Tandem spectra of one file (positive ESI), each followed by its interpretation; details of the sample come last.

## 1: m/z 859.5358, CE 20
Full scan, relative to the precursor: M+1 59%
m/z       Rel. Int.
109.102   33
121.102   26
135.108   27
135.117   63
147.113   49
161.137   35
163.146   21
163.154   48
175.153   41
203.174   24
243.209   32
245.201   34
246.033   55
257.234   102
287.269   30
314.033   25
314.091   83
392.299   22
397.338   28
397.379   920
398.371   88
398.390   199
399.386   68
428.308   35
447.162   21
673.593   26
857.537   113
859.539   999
Fragments with one fitting formula: 163.154 C6H19N4O+, 147.113 C6H15N2O2+. No formula scored well. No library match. It comes off at 6.2 min.

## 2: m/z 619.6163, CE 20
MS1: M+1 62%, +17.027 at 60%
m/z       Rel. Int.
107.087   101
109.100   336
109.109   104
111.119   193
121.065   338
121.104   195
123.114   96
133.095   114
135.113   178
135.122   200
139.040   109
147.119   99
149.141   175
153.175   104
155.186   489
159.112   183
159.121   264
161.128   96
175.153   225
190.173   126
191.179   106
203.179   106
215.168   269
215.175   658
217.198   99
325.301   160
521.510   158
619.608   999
Fragments with one fitting formula: 149.141 C5H17N4O+, 107.087 C8H11+. No formula scored well. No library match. It comes off at 7.0 min.

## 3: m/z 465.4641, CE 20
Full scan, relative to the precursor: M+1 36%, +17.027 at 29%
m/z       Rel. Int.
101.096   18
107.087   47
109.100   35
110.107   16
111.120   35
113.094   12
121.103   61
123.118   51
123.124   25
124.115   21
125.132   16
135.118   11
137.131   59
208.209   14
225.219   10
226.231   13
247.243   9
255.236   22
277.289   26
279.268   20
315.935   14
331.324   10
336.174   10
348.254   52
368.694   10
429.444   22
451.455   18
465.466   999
Ion formula probably C31H61O2+. It comes off at 4.8 min.

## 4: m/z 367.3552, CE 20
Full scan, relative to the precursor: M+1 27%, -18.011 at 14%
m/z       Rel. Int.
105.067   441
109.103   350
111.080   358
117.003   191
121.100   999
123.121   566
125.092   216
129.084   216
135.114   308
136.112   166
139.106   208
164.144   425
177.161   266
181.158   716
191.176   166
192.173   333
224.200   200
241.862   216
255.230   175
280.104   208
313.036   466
The ion is C24H47O2+. Some main peaks are unassigned, so the spectrum may be mixed. It comes off at 3.9 min.

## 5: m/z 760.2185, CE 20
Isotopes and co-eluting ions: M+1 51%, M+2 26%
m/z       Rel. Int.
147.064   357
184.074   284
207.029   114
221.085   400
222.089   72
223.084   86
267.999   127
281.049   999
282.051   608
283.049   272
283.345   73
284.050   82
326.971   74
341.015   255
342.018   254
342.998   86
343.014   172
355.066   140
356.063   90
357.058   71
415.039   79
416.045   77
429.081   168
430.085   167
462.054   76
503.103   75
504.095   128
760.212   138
Likely siloxane background ion. (p = 0.95). It comes off at 5.9 min.

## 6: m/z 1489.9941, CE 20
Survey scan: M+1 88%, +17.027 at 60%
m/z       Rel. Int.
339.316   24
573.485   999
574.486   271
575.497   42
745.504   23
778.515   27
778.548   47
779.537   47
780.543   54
The ion is C80H147O20P2+. Another ion of the same compound would help confirm this. Some main peaks are unassigned, so the spectrum may be mixed. It comes off at 3.6 min.

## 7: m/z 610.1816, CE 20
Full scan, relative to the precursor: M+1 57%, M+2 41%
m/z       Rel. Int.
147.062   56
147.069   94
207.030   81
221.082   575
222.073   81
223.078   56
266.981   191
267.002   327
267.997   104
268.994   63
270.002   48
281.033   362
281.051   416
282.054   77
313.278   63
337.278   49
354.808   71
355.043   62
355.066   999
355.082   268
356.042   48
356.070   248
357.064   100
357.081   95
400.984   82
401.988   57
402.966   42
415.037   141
Likely siloxane background ion. A better scan would help confirm this. (p = 0.93). It comes off at 4.9 min.

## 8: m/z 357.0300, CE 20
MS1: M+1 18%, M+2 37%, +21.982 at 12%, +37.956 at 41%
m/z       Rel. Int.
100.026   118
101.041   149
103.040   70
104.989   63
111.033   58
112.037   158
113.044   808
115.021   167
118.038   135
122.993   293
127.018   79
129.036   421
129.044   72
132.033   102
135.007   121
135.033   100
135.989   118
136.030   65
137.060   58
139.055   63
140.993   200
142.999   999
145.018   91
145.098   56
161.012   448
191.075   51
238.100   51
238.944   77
Fragments with one fitting formula: 129.044 C8H5N2+, 103.040 C4H7O3+. No formula scored well. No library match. It comes off at 0.3 min.

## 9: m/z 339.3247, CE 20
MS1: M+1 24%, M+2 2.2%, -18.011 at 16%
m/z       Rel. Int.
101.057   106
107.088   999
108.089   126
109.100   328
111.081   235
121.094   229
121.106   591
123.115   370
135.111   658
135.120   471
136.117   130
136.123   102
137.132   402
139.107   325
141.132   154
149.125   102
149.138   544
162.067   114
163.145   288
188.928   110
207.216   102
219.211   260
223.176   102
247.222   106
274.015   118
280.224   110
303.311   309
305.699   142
The ion is C22H43O2+. Some main peaks are unassigned, so the spectrum may be mixed. It comes off at 3.5 min.

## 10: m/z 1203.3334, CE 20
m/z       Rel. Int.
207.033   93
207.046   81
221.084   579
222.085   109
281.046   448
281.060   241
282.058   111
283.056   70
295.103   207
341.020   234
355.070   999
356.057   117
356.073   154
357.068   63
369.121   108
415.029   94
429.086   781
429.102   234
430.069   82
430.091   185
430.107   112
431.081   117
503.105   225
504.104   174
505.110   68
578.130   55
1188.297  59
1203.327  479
Likely siloxane background ion. (p = 0.95). It comes off at 8.4 min.

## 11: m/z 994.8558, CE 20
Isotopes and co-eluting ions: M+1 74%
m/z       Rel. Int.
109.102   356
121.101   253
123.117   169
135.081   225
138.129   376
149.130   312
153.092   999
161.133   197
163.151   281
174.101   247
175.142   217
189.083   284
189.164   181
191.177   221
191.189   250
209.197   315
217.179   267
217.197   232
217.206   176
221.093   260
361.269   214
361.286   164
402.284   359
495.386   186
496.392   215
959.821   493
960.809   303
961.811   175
Precursor loses H2O + NH3 to 959.821. Fragments with one fitting formula: 161.133 C12H17+, 123.117 C9H15+, 109.102 C8H13+. No formula scored well. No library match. It comes off at 7.8 min.

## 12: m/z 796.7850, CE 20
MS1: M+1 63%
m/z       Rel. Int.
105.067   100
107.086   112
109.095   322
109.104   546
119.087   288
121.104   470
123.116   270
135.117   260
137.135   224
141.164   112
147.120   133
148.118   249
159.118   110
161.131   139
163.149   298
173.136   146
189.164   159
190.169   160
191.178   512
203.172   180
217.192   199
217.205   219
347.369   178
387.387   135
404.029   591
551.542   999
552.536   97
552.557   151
Fragments with one fitting formula: 163.149 C12H19+, 159.118 C12H15+, 141.164 C10H21+, 107.086 C8H11+. No formula scored well. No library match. It comes off at 10.0 min.

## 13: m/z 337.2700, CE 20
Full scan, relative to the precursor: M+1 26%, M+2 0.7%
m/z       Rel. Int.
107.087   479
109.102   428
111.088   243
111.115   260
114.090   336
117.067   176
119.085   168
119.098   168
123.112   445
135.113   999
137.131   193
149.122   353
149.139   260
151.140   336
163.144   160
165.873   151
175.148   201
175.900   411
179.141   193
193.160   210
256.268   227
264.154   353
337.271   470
The ion is C21H37O3+. May be an in-source fragment. Some main peaks are unassigned, so the spectrum may be mixed. It comes off at 5.1 min.

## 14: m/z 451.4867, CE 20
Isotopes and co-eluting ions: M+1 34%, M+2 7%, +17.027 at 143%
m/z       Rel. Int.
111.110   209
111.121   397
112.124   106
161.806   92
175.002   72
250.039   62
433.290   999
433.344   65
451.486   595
Ion formula probably C31H63O+. Another ion of the same compound would help confirm this. It comes off at 6.8 min.

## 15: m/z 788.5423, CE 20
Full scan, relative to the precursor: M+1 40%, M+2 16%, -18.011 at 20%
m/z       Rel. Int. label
133.107   48
169.019   64
313.278   67
317.240   157
317.258   64
318.246   37
335.266   150
336.259   43
355.250   144
356.265   37
360.295   71
373.271   377       C24H37O3+
374.275   62
383.237   124
391.253   45
391.287   71
392.312   38
629.512   999       C40H69O5+ loss of C2H10NO5P
630.518   380
631.460   41
631.524   85        C40H72O3P+ loss of C2H7NO7
647.503   96        C36H72O7P+ loss of C6H7NO3
647.532   282
648.519   82        C39H70NO6+ loss of C3H9O4P
648.547   166       C40H75NO3P+ loss of C2H4O7
770.524   200
771.531   86
772.547   46
Likely the lipid PS 36:2 (C42H78NO10P, [M+H]+). A better scan would help confirm this. (p = 0.79). It comes off at 3.2 min.

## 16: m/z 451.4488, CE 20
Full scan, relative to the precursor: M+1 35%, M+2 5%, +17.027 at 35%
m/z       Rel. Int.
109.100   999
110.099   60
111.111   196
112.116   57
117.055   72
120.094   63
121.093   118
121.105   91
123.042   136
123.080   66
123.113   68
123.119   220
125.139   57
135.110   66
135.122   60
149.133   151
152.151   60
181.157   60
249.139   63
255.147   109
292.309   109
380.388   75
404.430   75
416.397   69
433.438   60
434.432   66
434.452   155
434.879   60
Ion formula probably C30H59O2+. It comes off at 4.7 min.

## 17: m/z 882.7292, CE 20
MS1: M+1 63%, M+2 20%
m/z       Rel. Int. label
107.086   32
123.119   54
135.117   30
137.055   25
175.142   25
177.164   21
197.056   22
197.080   999       C10H13O4+
198.085   220
299.272   20
882.738   40        C59H96NO4+ (precursor)
Likely Ubiquinol, COc1c(O)c(C)c(CC=C(C)CCC=C(C)CCC=C(C)CCC=C(C)CCC=C(C)CCC=C(C)CCC=C(C)CCC=C(C)CCC=C(C)CCC=C(C)C)c(O)c1OC (C59H92O4, [M+NH4]+). (p = 0.71). It comes off at 7.2 min.
Ranked candidates for C59H92O4 [M+NH4]+: Ubiquinol, COc1c(O)c(C)c(CC=C(C)CCC=C(C)CCC=C(C)CCC=C(C)CCC=C(C)CCC=C(C)CCC=C(C)CCC=C(C)CCC=C(C)CCC=C(C)C)c(O)c1OC, p=0.71; none of these, p=0.29

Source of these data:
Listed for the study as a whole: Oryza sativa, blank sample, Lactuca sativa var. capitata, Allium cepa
MS platform: Waters Xevo G2 Q-Tof
Run details: cultivar: Kujou futonegi; growth med: soil (promix and vermiculite); tissue: leaf, stem; organism: Allium fistulosum
Data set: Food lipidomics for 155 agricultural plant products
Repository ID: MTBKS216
